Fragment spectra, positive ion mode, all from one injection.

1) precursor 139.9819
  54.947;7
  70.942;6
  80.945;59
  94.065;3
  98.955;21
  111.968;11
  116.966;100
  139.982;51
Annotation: Likely inorganic or metal-containing ion. Elutes at 443 s.

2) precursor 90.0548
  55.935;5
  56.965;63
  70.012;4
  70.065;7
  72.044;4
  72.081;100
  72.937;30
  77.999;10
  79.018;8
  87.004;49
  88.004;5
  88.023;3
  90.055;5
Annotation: Ion formula C3H8NO2+; adduct and structure open. Some main peaks are unassigned, so the spectrum may be mixed. Elutes at 443 s.

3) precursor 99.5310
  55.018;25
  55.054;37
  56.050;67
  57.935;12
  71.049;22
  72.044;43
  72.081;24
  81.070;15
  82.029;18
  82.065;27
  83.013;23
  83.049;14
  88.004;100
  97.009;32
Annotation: No confident match or formula. Elutes at 444 s.

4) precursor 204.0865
  60.045;100 C2H6NO+
  72.937;17
  84.044;78 C4H6NO+
  96.044;21 C5H6NO+
  97.028;10 C5H5O2+
  98.060;12 C5H8NO+
  113.964;30
  126.055;71 C6H8NO2+ (C2H6O3 lost)
  131.974;8
  138.055;71 C7H8NO2+ (CH6O3 lost)
  144.065;28 C6H10NO3+ (C2H4O2 lost)
  168.066;11 C8H10NO3+ (2 H2O lost)
  186.076;9 C8H12NO4+ (H2O lost)
  204.086;19 C8H14NO5+ precursor
Annotation: Likely N-acetylglucosamine, CC(=O)NC1C(O)OC(CO)C(O)C1O or a close isomer (C8H15NO6, [M+H-H2O]+). Class: Organooxygen compounds. Elutes at 445 s.
Chance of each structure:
N-acetylglucosamine, CC(=O)NC1C(O)OC(CO)C(O)C1O as [M+H-H2O]+ 0.47
N-Acetyl-glucopyranosylamine, CC(=O)NC1OC(CO)C(O)C(O)C1O as [M+H-H2O]+ 0.10
CC1=NC2C(O1)OC(CO)C(O)C2O as [M+H]+ 0.04
other 0.39

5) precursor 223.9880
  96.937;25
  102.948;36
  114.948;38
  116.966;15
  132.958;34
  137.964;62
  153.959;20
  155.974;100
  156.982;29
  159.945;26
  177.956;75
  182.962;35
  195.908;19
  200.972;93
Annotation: Likely inorganic or metal-containing ion. Elutes at 445 s.

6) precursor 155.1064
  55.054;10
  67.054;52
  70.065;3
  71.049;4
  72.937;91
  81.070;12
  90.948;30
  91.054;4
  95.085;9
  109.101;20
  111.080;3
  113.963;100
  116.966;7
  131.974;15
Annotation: C9H15O2+; most likely C9H14O2 as [M+H]+. No structure assigned. Some main peaks are unassigned, so the spectrum may be mixed. Elutes at 446 s.

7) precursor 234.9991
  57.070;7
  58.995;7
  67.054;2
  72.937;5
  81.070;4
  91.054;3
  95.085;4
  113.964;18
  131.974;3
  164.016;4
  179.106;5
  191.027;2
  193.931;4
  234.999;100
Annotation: Best ion formula, uncertain: C10H7N2OS2+. A better scan would help confirm this. Elutes at 446 s.

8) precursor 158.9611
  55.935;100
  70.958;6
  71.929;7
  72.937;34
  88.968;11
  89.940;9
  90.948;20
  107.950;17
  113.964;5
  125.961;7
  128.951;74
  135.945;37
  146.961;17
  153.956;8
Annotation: Likely inorganic or metal-containing ion. Elutes at 448 s.

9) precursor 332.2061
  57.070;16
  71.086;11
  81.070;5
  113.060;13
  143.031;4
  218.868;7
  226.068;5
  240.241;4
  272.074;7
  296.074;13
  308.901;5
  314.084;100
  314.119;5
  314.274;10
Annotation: Fragments with one fitting formula: 113.060 C6H9O2+, 81.070 C6H9+, 71.086 C5H11+, 57.070 C4H9+. Elutes at 448 s.

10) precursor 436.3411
  57.070;13 C4H9+
  71.086;18 C5H11+
  149.023;100 C8H5O3+
  167.034;13 C8H7O4+
  359.373;2
Annotation: C26H46NO4+; most likely C26H42O4 as [M+NH4]+. No structure assigned. Class: Benzene and substituted derivatives. Elutes at 449 s.
Chance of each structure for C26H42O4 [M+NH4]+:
Dinonyl phthalate, CCCCCCCCCOC(=O)c1ccccc1C(=O)OCCCCCCCCC 0.11
Octyl decyl phthalate, CCCCCCCCCCOC(=O)c1ccccc1C(=O)OCCCCCCCC 0.05
1-O-heptyl 2-O-undecyl benzene-1,2-dicarboxylate, CCCCCCCCCCCOC(=O)c1ccccc1C(=O)OCCCCCCC 0.04
bis(2-ethylheptyl) benzene-1,2-dicarboxylate, CCCCCC(CC)COC(=O)c1ccccc1C(=O)OCC(CC)CCCCC 0.03
other 0.77

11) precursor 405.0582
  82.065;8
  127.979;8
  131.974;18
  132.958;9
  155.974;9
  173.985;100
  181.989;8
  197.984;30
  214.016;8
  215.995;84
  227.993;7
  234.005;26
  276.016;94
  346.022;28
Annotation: Neutral losses: C5H7NO3 to 276.016. Fragments with one fitting formula: 82.065 C5H8N+. Elutes at 449 s.

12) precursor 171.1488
  55.054;35 C4H7+
  69.070;11 C5H9+
  72.044;100 C3H6NO+ (C6H13N lost)
  79.054;7 C6H7+ (C3H12N2O lost)
  83.085;30 C6H11+ (C3H8N2O lost)
  86.096;6 C5H12N+ (C4H7NO lost)
  89.071;84 C3H9N2O+ (C6H10 lost)
  93.070;6 C7H9+ (C2H10N2O lost)
  97.101;7 C7H13+ (C2H6N2O lost)
  107.085;6 C8H11+ (CH8N2O lost)
  116.966;12
  142.982;7
  147.968;9
  171.149;83 C9H19N2O+ precursor
Annotation: C9H19N2O+; most likely C9H18N2O as [M+H]+. No structure assigned. Elutes at 449 s.
Chance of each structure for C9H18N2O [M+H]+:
3-Cyclohexyl-1,1-dimethylurea, CN(C)C(=O)NC1CCCCC1 0.18
other 0.82

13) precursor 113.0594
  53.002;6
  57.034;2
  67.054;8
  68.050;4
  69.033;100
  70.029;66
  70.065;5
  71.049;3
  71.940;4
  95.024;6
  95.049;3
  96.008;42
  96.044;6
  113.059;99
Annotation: Ion formula C6H9O2+; adduct and structure open. Elutes at 450 s.

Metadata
Organism or sample type: Mus musculus
Instrument: Q Exactive
Treatment: uninfected control
Time: 89 days post infection
Method: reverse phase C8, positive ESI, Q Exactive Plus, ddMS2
Material: colon contents
Project: Mice GIMap Large-Intestine Positive
